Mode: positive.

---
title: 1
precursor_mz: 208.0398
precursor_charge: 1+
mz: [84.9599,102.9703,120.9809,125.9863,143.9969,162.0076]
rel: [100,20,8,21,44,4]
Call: Likely calcium adduct ion: CaC7H10N3O2+. Eluted at 533 s.

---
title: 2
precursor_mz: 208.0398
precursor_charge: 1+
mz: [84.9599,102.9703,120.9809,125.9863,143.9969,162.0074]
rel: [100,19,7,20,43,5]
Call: Likely calcium adduct ion: CaC7H10N3O2+. Eluted at 554 s.

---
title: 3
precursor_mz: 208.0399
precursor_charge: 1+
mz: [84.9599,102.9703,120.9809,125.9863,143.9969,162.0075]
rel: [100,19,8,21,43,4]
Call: Likely calcium adduct ion: CaC7H10N3O2+. Eluted at 538 s.

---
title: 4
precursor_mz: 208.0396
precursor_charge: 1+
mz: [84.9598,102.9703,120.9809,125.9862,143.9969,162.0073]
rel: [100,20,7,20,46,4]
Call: Likely calcium adduct ion: CaC7H10N3O2+. Eluted at 544 s.

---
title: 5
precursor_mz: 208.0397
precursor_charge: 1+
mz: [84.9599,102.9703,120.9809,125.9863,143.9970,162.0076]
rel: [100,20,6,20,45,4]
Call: Likely calcium adduct ion: CaC7H10N3O2+. Eluted at 549 s.

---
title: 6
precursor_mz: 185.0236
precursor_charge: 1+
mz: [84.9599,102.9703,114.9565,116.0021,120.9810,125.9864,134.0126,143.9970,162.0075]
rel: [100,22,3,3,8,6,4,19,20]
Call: Likely calcium adduct ion: CaC5H9N2O3+. Eluted at 541 s.

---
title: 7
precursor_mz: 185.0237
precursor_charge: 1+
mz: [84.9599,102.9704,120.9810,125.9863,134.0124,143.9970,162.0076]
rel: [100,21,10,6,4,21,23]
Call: Likely calcium adduct ion: CaC5H9N2O3+. Eluted at 553 s.

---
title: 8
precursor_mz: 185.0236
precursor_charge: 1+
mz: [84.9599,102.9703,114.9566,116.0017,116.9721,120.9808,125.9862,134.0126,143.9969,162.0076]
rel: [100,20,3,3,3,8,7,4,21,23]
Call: Likely calcium adduct ion: CaC5H9N2O3+. Eluted at 546 s.

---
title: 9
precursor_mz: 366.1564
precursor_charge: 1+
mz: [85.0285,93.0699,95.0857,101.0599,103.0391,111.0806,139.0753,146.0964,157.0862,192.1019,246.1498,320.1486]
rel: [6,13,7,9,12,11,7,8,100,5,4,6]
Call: Candidate ion formulas, none certain: C18H24NO7+ (98% of fragment height). The first would be C18H23NO7 as [M+H]+. Assuming C18H24NO7+: fragments: 320.1486 C17H22NO5+, 192.1019 C11H14NO2+, 157.0862 C8H13O3+, 146.0964 C10H12N+, 139.0753 C8H11O2+, 111.0806 C7H11O+, 103.0391 C4H7O3+, 101.0599 C5H9O2+, 95.0857 C7H11+, 93.0699 C7H9+, 85.0285 C4H5O2+. Eluted at 540 s.

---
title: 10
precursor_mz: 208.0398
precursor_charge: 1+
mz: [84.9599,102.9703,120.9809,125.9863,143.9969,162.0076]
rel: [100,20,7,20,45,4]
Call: Likely calcium adduct ion: CaC7H10N3O2+. Eluted at 559 s.

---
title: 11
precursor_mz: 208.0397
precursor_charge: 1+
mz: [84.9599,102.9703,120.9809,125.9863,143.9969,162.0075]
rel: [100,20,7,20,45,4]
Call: Likely calcium adduct ion: CaC7H10N3O2+. Eluted at 564 s.

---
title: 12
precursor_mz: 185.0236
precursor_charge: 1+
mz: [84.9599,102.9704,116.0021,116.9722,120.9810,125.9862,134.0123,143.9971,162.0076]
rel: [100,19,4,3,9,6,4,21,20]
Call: Likely calcium adduct ion: CaC5H9N2O3+. Eluted at 560 s.

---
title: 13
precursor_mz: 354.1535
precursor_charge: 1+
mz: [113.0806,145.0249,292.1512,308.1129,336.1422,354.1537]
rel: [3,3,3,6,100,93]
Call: C15H25NNaO7+; most likely C15H25NO7 as [M+Na]+. No structure assigned. Another ion of the same compound would help confirm this. Eluted at 540 s.
Peaks:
354.1537 precursor
336.1422 C15H23NNaO6+

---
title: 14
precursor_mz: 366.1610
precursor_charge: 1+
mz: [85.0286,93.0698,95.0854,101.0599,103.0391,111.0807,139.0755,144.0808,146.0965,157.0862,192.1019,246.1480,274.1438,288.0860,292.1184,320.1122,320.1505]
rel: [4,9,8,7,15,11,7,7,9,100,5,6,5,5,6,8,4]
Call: Fragments with one fitting formula: 157.0862 C8H13O3+, 146.0965 C10H12N+, 144.0808 C10H10N+, 111.0807 C7H11O+, 103.0391 C4H7O3+, 101.0599 C5H9O2+, 95.0854 C7H11+, 93.0698 C7H9+. Eluted at 543 s.

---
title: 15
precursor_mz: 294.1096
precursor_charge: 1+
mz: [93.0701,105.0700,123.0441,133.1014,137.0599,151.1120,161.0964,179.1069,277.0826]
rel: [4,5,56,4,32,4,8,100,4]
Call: Candidate ion formulas, none certain: C11H21NO6P+ (98% of fragment height); C13H16N3O5+ (95% of fragment height). The first would be C11H20NO6P as [M+H]+. Assuming C11H21NO6P+: fragments: 277.0826 C11H18O6P+, 161.0964 C11H13O+, 137.0599 C8H9O2+, 133.1014 C10H13+, 123.0441 C7H7O2+, 105.0700 C8H9+. Eluted at 536 s.

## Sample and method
Organism or sample type: Serratia plymuthica
Acquired on: Q-Exactive
Preparation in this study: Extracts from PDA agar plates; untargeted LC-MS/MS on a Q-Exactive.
Medium: PDA agar
Treatment: monoculture
Title: Fusarium - Serratia Interaction
MassIVE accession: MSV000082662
